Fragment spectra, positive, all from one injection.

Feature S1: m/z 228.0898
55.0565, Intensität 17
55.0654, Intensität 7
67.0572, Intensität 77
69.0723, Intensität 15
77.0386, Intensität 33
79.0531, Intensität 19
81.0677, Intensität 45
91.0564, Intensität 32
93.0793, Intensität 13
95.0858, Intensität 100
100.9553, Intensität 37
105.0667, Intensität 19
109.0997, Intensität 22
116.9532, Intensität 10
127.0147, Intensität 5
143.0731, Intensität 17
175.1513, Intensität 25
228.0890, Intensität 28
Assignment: Small ions: 95.0858 C7H11+, 77.0386 C6H5+. RT 2368 s.

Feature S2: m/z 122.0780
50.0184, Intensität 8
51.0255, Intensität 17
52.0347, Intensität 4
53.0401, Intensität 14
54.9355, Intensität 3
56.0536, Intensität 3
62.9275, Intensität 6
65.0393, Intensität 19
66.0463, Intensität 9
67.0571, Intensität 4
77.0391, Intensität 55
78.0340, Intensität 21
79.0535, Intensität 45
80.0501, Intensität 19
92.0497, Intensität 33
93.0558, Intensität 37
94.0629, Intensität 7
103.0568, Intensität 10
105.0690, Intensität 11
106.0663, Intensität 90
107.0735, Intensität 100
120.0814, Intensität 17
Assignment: No confident match or formula. RT 2373 s.

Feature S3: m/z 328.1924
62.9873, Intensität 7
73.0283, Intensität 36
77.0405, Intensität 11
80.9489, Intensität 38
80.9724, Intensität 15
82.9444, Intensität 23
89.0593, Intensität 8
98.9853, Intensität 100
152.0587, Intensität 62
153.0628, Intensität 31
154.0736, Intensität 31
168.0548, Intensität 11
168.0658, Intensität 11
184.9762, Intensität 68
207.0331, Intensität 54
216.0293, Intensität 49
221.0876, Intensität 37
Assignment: Small ions: 89.0593 C4H9O2+, 73.0283 C3H5O2+. RT 2373 s.

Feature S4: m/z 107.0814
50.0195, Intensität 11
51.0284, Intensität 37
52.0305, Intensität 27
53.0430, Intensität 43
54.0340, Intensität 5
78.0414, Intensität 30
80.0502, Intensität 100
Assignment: Unassigned. RT 2379 s.

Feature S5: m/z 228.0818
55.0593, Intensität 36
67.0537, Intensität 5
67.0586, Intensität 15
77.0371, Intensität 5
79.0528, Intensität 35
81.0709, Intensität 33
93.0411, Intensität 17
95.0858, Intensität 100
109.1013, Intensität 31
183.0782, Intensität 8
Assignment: Small ions: 109.1013 C8H13+, 95.0858 C7H11+, 81.0709 C6H9+. RT 2379 s.

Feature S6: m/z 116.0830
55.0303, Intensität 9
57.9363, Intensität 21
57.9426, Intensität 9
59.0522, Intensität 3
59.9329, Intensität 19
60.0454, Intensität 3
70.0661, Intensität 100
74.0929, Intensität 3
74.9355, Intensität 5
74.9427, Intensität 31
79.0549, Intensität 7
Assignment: Small ions: 70.0661 C4H8N+, 55.0303 C2H3N2+. RT 2393 s.

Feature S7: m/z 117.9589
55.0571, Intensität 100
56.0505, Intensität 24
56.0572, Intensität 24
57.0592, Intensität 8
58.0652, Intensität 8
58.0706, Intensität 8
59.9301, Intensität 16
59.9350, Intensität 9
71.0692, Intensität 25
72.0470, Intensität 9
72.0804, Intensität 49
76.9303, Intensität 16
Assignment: No annotation. RT 2400 s.

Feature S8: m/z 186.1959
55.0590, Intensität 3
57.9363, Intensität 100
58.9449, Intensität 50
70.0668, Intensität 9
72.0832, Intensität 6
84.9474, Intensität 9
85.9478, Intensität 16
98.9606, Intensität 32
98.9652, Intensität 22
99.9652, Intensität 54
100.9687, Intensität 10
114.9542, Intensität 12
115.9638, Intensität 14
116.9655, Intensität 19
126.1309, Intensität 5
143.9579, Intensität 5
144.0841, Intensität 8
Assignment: The ion is C10H24N3+. Another ion of the same compound would help confirm this. Much of the strong signal is not assigned to this ion. RT 2402 s.

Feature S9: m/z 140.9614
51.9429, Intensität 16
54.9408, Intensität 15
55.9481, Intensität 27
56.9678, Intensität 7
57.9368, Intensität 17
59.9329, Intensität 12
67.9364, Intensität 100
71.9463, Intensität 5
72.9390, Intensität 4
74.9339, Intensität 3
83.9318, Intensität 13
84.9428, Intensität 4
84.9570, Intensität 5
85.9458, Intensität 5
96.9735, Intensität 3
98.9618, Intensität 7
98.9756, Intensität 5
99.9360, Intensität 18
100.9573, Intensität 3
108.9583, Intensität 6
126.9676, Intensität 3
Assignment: Reads as inorganic or metal-containing ion. RT 2409 s.

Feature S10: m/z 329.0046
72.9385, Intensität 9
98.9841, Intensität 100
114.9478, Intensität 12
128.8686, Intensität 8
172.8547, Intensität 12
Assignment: Candidate ion formulas, none certain: C12H10O9P+ (score 0.10, explains 41%). RT 2427 s.

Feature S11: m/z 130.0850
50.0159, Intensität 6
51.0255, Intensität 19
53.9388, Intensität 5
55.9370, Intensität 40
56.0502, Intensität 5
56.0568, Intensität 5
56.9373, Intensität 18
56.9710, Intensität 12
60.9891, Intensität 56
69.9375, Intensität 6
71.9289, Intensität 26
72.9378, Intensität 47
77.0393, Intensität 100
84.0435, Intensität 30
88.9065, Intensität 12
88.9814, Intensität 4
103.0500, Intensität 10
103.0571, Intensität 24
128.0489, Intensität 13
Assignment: Ion formula probably C6H12NO2+. Another ion of the same compound would help confirm this. Much of the strong signal is not assigned to this ion. RT 2428 s.

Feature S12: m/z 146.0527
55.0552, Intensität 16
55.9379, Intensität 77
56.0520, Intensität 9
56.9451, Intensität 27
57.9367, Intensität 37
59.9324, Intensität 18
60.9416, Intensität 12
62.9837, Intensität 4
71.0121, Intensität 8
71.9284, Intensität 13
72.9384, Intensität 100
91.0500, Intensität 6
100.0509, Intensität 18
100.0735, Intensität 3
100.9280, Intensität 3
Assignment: Ion formula probably C6H9O4+. The selected precursor is its M+1 isotope peak. RT 2428 s.

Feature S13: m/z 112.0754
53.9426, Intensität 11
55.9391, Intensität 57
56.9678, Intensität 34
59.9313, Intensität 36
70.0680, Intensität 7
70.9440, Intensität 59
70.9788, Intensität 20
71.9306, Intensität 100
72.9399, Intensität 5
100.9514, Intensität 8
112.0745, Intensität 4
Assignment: Ion formula probably C6H10NO+. Much of the strong signal is not assigned to this ion. RT 2431 s.

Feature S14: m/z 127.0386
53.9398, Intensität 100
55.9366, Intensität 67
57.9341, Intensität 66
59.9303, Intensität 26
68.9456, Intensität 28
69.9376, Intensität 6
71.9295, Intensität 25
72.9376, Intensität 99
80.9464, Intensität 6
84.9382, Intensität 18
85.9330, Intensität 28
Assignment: Reads as inorganic or metal-containing ion. RT 2432 s.

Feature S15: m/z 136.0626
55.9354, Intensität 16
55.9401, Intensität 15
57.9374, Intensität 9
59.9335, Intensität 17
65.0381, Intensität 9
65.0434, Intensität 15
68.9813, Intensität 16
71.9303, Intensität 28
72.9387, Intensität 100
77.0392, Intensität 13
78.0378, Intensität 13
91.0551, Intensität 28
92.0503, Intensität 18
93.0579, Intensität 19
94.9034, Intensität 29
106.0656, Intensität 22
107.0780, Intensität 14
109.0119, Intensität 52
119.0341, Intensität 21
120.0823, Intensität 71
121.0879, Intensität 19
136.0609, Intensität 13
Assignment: Precursor loses HNCO to 93.0579. Small ions: 106.0656 C7H8N+, 92.0503 C6H6N+, 91.0551 C7H7+, 77.0392 C6H5+, 65.0381 C5H5+. RT 2433 s.

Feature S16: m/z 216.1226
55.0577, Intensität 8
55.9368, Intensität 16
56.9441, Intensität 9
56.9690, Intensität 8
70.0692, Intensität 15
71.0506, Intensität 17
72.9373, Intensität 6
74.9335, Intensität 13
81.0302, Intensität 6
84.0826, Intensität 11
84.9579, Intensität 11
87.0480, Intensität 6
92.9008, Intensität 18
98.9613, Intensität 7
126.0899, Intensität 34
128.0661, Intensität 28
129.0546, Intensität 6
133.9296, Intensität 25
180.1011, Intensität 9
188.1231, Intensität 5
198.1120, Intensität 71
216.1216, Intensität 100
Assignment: Precursor loses H2O to 198.1120. RT 2433 s.

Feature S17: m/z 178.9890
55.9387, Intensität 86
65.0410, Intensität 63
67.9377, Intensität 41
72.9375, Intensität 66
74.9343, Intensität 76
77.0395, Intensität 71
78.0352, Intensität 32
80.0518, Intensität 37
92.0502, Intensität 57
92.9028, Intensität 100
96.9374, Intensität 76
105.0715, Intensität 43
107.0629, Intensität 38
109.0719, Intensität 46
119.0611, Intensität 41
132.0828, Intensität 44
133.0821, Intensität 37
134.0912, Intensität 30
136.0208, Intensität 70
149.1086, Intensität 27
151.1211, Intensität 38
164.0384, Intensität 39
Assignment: No annotation. RT 2439 s.

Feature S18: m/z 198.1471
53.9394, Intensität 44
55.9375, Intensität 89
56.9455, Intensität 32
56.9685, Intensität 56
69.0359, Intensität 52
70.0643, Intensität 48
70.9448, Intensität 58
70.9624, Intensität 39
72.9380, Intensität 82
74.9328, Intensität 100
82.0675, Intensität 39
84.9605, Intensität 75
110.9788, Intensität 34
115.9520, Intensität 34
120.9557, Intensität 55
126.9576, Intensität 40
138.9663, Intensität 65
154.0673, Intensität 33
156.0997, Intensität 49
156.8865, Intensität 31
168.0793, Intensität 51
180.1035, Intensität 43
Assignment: Small ions: 70.0643 C4H8N+. RT 2458 s.

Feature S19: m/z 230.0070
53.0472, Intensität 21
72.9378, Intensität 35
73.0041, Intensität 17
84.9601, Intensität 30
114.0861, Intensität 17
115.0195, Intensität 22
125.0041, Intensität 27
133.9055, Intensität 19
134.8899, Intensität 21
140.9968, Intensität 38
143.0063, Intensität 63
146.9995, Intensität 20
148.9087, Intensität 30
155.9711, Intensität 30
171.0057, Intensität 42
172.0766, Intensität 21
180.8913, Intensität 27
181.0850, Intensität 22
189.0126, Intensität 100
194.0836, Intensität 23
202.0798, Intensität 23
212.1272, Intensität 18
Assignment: Unassigned. RT 2459 s.

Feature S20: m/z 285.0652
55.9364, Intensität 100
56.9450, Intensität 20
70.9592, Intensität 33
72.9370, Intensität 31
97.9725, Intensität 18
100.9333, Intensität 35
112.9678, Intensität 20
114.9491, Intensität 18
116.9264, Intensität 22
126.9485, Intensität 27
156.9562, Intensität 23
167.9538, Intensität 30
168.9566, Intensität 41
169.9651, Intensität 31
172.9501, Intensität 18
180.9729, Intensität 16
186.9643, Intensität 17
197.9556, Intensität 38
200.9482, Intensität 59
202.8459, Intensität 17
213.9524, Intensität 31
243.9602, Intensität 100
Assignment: Not annotated. RT 2459 s.

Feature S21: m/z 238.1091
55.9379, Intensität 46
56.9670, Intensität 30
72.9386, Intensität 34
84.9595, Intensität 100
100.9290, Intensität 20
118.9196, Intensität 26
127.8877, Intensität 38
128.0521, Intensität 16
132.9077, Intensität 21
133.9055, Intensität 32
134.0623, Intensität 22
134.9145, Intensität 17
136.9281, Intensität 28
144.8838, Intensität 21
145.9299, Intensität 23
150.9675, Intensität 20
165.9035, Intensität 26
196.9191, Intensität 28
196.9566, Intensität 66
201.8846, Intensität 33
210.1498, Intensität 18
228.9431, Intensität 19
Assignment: No annotation. RT 2468 s.

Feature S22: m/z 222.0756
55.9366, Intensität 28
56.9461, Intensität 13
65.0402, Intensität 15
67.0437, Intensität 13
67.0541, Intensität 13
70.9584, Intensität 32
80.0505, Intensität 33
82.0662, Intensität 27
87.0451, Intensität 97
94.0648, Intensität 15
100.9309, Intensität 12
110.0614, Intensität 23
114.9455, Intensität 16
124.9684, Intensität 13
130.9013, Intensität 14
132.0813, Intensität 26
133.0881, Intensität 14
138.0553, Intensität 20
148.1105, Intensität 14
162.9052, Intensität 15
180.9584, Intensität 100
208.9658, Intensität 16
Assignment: Small ions: 132.0813 C9H10N+, 94.0648 C6H8N+, 87.0451 C4H7O2+, 82.0662 C5H8N+, 80.0505 C5H6N+, 67.0541 C5H7+. RT 2480 s.

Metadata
Source given for the study: vinegar
Mass spectrometer: Agilent 5977B,  TripleTOF5600
Material: commercial vinegar
Project: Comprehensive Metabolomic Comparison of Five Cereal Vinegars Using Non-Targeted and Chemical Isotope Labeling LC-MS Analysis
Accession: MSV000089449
